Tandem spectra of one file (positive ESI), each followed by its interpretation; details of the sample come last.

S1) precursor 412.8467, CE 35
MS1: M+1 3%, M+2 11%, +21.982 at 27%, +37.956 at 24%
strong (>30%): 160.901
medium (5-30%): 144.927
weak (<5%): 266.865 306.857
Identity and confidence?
Reads as inorganic or metal-containing ion. Confidence 0.80. Eluted at 17.0 min.

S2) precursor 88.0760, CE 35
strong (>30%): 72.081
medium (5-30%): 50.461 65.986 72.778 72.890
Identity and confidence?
Ion formula C4H10NO+; adduct and structure open. A better scan would help confirm this. Eluted at 17.0 min.

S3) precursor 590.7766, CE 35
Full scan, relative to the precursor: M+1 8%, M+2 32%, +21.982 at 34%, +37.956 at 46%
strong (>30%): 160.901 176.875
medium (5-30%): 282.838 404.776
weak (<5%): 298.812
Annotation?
Reads as inorganic or metal-containing ion. Confidence 0.80. Eluted at 17.1 min.

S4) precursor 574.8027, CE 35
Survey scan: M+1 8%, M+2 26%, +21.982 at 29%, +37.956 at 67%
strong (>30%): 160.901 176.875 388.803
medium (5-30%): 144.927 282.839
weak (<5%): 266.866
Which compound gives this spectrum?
Reads as inorganic or metal-containing ion. Confidence 0.80. Eluted at 17.1 min.

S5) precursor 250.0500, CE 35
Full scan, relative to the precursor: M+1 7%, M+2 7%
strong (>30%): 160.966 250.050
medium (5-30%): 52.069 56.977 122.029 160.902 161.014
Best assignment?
Reads as inorganic or metal-containing ion. Confidence 0.65. Eluted at 17.1 min.

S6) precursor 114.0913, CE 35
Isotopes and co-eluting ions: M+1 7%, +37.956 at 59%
strong (>30%): 70.066 [C4H8N+ (loss of C2H4O)] 73.979 76.946 88.076 [C4H10NO+ (loss of C2H2)]
What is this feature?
Likely formula C6H11NO ([M+H]+, ion C6H12NO+). Confidence 0.77. Eluted at 17.3 min.
Possible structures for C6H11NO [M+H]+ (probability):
2,4,5-trimethyl-2,5-dihydro-1,3-oxazole, CC1=NC(C)OC1C 0.26
other 0.74

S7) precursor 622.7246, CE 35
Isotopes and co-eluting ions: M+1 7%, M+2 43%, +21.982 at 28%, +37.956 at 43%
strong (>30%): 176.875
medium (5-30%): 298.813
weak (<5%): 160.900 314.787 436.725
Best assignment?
Reads as inorganic or metal-containing ion. Confidence 0.80. Eluted at 17.3 min.

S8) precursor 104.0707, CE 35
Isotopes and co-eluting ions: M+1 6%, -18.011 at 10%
strong (>30%): 86.061 [C4H8NO+ (loss of H2O)] 104.071 [C4H10NO2+ (precursor)]
medium (5-30%): 53.980 62.982 80.112 85.089
Best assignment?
Ion formula C4H10NO2+; adduct and structure open. A better scan would help confirm this. Confidence 0.93. Eluted at 17.3 min.

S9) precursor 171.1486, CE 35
strong (>30%): 72.045 [C3H6NO+ (loss of C6H13N)] 89.071 [C3H9N2O+ (loss of C6H10)] 125.107 [C7H13N2+ (loss of C2H6O)] 171.149 [C9H19N2O+ (precursor)]
medium (5-30%): 83.086 [C6H11+ (loss of C3H8N2O)] 108.081 [C7H10N+ (loss of C2H9NO)] 154.086
weak (<5%): 155.880
Best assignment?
Likely formula C9H18N2O ([M+H]+, ion C9H19N2O+). Confidence 0.81. The spectrum may be mixed. Eluted at 17.3 min.

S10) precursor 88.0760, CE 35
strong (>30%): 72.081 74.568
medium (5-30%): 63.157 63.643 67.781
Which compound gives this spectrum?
Ion formula C4H10NO+; adduct and structure open. A better scan would help confirm this. Eluted at 17.4 min.

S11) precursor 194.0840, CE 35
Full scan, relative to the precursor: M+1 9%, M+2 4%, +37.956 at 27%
strong (>30%): 72.081 [C4H10N+] 123.011 [C3H7O3S+ (loss of C4H9N)] 194.084 [C7H16NO3S+ (precursor)]
medium (5-30%): 87.045 [C4H7O2+] 135.044 141.021 147.080
weak (<5%): 63.013 64.888 71.074
What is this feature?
Best ion formula, uncertain: C7H16NO3S+. Confidence 0.77. Eluted at 17.5 min.

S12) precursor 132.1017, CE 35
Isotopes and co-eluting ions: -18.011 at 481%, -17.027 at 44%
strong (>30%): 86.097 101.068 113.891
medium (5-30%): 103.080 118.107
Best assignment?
Likely formula C6H13NO2 ([M+H]+, ion C6H14NO2+). Some main peaks are unassigned, so the spectrum may be mixed. Eluted at 17.5 min.

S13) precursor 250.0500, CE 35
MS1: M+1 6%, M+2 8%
strong (>30%): 160.967 [C3H6KO3S+ (loss of C4H11NO)] 250.051 [C7H17KNO4S+ (precursor)]
medium (5-30%): 91.287 112.656
weak (<5%): 63.648 66.879 86.451 106.749 127.267 130.807
Which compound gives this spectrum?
Ion formula C7H17KNO4S+; adduct and structure open. This ion alone may not settle the call. Confidence 0.96. Eluted at 17.5 min.

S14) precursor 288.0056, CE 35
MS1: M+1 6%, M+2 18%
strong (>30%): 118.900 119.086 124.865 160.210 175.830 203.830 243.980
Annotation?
Reads as inorganic or metal-containing ion. Confidence 0.65. Eluted at 17.5 min.

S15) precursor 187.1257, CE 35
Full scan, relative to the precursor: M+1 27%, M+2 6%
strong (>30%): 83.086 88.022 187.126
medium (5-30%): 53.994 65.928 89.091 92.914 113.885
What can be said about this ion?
Fragments with one fitting formula: 83.086 C6H11+. Formula: undetermined. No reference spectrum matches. Eluted at 17.5 min.

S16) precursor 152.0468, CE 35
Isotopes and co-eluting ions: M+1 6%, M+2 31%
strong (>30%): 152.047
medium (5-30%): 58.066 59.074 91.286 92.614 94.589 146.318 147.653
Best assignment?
Ion formula C6H11KNO+; adduct and structure open. This ion alone may not settle the call. Eluted at 17.6 min.

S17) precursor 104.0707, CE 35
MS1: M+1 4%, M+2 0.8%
strong (>30%): 86.060 [C4H8NO+ (loss of H2O)] 104.071 [C4H10NO2+ (precursor)]
medium (5-30%): 57.034 [C3H5O+ (loss of CH5NO)] 58.066 [C3H8N+ (loss of CH2O2)]
Which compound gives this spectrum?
[M+H]+ of C4H9NO2; best candidate, uncertain: 3-aminoisobutanoic acid, CC(CN)C(=O)O. Confidence 0.62. Eluted at 17.7 min.
Possible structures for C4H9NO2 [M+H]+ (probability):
3-aminoisobutanoic acid, CC(CN)C(=O)O 0.62
other 0.38

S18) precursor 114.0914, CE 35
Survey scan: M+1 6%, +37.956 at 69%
strong (>30%): 70.066 [C4H8N+ (loss of C2H4O)] 71.955 88.076 [C4H10NO+ (loss of C2H2)]
medium (5-30%): 51.959
What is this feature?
Best ion formula, uncertain: C6H12NO+. Confidence 0.55. Eluted at 17.7 min.
Possible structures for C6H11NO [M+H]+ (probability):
2,4,5-trimethyl-2,5-dihydro-1,3-oxazole, CC1=NC(C)OC1C 0.26
other 0.74

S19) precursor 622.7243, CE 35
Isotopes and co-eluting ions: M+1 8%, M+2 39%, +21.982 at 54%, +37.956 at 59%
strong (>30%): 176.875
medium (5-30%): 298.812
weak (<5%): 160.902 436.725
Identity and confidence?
Reads as inorganic or metal-containing ion. Confidence 0.80. Eluted at 17.7 min.

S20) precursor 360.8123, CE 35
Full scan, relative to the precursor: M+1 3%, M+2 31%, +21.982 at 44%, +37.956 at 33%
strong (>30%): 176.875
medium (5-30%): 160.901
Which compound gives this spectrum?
Reads as inorganic or metal-containing ion. A better scan would help confirm this. Confidence 0.78. Eluted at 17.7 min.

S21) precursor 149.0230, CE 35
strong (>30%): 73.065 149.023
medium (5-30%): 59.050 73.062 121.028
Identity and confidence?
Best ion formula, uncertain: C8H5O3+. A better scan would help confirm this. The spectrum may be mixed. Eluted at 17.7 min.

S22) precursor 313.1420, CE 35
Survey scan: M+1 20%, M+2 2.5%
strong (>30%): 91.055 [C7H7+] 149.023 [C8H5O3+]
medium (5-30%): 144.927
Which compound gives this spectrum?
Likely Benzyl butyl phthalate, CCCCOC(=O)c1ccccc1C(=O)OCc1ccccc1 or a close isomer (C19H20O4, [M+H]+). Likely class: Benzene and substituted derivatives. Confidence 0.86. Eluted at 17.8 min.
Possible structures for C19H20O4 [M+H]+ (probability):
Benzyl butyl phthalate, CCCCOC(=O)c1ccccc1C(=O)OCc1ccccc1 0.86
other 0.14

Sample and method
Sample origin: Mus musculus
Acquired on: Thermo Q Exactive Orbitrap
Preparation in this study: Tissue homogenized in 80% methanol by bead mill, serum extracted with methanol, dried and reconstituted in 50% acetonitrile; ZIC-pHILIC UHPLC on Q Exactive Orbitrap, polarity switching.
Health: diabetic pregnancy (hyperglycemic)
Time: embryonic day 12
Treatment: 13C-glucose infusion of dam for 3 hours
Genotype: Akita diabetic dam
Material: maternal serum
Study: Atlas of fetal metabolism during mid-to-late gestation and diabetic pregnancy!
